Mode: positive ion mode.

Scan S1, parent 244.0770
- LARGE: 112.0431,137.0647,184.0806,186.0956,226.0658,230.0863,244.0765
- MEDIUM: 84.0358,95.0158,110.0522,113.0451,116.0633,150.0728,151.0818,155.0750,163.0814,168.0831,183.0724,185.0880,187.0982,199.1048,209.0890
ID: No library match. No formula scored well. Precursor loses H2O to 226.0658. RT 0.6 min.

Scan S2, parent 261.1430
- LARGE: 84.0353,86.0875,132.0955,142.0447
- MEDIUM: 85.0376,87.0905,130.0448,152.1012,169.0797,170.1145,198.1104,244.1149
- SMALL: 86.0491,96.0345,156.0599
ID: Tentative composition C11H21N2O5+. This scan alone may not settle the call. Some main peaks are unassigned, so the spectrum may be mixed. RT 3.0 min.

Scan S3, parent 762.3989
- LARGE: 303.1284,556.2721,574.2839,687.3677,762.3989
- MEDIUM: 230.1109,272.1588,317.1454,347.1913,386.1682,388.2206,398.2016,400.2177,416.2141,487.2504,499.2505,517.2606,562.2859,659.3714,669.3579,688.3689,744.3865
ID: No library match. No formula scored well. Precursor loses H2O to 744.3865, C2H5NO2 to 687.3677. RT 3.5 min.

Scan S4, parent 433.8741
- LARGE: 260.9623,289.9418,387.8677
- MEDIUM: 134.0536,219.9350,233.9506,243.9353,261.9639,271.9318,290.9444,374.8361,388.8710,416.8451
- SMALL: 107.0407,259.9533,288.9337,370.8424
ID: Composition C14H10BrClNO2S3+; not identified further. RT 3.7 min.

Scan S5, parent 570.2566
- LARGE: 120.0738,136.0694,157.0924,167.0761,185.0888,217.1301 [C8H17N4O3+],223.1062,239.1001,245.1260,251.0988 [C7H15N4O6+],326.1328,330.1461,332.1575 [C12H22N5O6+],423.1874 [C19H27N4O7+],424.1863 [C23H26N3O5+],570.2535 [C28H36N5O8+ (precursor)]
- MEDIUM: 155.0777,218.1351,301.1204 [C19H15N3O+•],314.1471,348.1513 [C12H22N5O7+],495.2243 [C26H31N4O6+]
ID: Tentative composition C28H36N5O8+. Confidence 0.59. RT 3.7 min.

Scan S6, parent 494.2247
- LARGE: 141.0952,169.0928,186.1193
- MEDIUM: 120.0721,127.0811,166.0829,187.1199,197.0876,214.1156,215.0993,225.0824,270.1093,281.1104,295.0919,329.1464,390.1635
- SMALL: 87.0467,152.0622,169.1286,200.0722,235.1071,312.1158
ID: Tentative composition C22H32N5O8+. RT 3.7 min.

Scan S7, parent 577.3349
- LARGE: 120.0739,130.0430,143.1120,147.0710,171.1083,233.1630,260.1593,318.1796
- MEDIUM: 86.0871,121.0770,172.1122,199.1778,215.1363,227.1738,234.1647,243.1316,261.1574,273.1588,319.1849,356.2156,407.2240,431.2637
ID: Tentative composition C28H45N6O7+. RT 3.9 min.

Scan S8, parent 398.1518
- LARGE: 182.0455,248.0959,266.1049
- MEDIUM: 84.0705,110.0621,136.0691,183.0451 [C12H7O2+],184.0393,191.0457 [C9H7N2O3+],209.0555 [C9H9N2O4+],231.0674,267.1110,268.1020,297.1223
- SMALL: 238.1157,249.0975,398.1489 [C16H24N5O5S+ (precursor)]
ID: [M+H]+ of C16H23N5O5S; best candidate, uncertain: 2-Methylthioribosyl-trans-zeatin, CSc1nc(NCC=C(C)CO)c2ncn(C3OC(CO)C(O)C3O)c2n1. Confidence 0.67. RT 4.2 min.
Structure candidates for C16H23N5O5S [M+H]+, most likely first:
2-Methylthioribosyl-trans-zeatin, CSc1nc(NCC=C(C)CO)c2ncn(C3OC(CO)C(O)C3O)c2n1, p=0.67
something else, p=0.33

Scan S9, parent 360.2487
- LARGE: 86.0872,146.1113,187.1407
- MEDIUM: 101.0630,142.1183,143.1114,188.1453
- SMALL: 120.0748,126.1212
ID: Composition C17H34N3O5+; not identified further. This scan alone may not settle the call. Some main peaks are unassigned, so the spectrum may be mixed. RT 4.3 min.

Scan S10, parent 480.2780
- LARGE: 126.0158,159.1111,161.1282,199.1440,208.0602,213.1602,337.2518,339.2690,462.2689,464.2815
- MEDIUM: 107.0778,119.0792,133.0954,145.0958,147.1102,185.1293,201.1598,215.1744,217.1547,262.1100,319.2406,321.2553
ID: Composition C26H42NO5S+; not identified further. Some main peaks are unassigned, so the spectrum may be mixed. RT 5.2 min.

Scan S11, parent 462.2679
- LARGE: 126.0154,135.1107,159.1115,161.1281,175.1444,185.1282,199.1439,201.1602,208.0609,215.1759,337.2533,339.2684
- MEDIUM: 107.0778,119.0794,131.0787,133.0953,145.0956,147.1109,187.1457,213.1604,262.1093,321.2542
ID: Composition C26H40NO4S+; not identified further. Another ion of the same compound would help confirm this. Some main peaks are unassigned, so the spectrum may be mixed. RT 5.2 min.

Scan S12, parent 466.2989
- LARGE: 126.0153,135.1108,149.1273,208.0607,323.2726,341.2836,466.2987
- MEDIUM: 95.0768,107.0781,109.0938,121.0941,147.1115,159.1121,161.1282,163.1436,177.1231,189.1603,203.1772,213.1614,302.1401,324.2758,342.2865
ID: Composition C26H44NO4S+; not identified further. This scan alone may not settle the call. Some main peaks are unassigned, so the spectrum may be mixed. RT 5.9 min.

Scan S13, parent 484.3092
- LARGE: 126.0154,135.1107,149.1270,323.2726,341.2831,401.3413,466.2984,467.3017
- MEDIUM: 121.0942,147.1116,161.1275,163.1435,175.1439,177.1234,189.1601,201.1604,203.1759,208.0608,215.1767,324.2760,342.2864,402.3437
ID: Composition C26H46NO5S+; not identified further. Some main peaks are unassigned, so the spectrum may be mixed. RT 6.0 min.

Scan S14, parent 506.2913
- LARGE: 147.9986,488.2802 [C26H43NNaO4S+],489.2834
- MEDIUM: 490.2820
- SMALL: 149.0017,149.9950
ID: [M+Na]+ of C26H45NO5S; a weak lead is Taurolithocholic acid, CC(CCC(=O)NCCS(=O)(=O)O)C1CCC2C3CCC4CC(O)CCC4(C)C3CCC12C or something close to it. This scan alone may not settle the call. Confidence 0.60. RT 6.0 min.

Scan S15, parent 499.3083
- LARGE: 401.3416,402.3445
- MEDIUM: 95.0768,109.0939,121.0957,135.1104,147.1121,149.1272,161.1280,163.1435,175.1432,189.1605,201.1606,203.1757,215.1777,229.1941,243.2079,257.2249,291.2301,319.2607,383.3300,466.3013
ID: Tentative composition C27H47O6S+. RT 6.0 min.

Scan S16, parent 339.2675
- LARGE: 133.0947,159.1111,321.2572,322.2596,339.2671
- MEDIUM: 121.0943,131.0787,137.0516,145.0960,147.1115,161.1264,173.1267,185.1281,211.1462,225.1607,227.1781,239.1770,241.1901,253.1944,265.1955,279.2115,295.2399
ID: Tentative composition C24H35O+. RT 6.2 min.

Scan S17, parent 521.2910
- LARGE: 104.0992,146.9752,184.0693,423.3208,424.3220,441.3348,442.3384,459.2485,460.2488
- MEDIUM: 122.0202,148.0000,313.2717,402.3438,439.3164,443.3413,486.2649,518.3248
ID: Ion C27H46NaO6S+, likely [M+Na]+ of C27H46O6S; structure open. RT 6.5 min.

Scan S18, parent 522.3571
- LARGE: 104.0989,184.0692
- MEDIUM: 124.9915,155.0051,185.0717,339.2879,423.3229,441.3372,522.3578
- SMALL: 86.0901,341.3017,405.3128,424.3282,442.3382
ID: Tentative composition C26H53NO7P+. RT 6.8 min.

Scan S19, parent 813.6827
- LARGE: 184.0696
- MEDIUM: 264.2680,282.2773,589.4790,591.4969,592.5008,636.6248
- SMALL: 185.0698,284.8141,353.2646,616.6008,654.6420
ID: Composition C47H94N2O6P+; not identified further. RT 9.4 min.

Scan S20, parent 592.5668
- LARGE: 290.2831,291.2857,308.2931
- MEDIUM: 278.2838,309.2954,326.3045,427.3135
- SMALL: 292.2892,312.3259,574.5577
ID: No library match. Formula candidates: C38H74NO3+, score 0.94. Top candidate: [M+H]+ of C38H73NO3. Under C38H74NO3+: peaks explained: 574.5577 C38H72NO2+, 326.3045 C20H40NO2+, 312.3259 C20H42NO+, 290.2831 C20H36N+, 278.2838 C19H36N+. RT 9.6 min.

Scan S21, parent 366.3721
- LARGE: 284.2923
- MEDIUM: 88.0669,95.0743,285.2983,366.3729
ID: Tentative composition C24H48NO+. RT 9.8 min.

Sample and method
Organism: Kyphosus vaigiensis
Instrument: maXis
Preparation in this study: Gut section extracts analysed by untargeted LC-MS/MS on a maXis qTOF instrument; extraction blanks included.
Setting: farmed
Treatment: Gracilaria diet
Material: gut (foregut or midgut)
Data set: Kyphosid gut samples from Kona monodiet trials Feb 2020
Tags: fish, seaweed, digestion, metabolomics
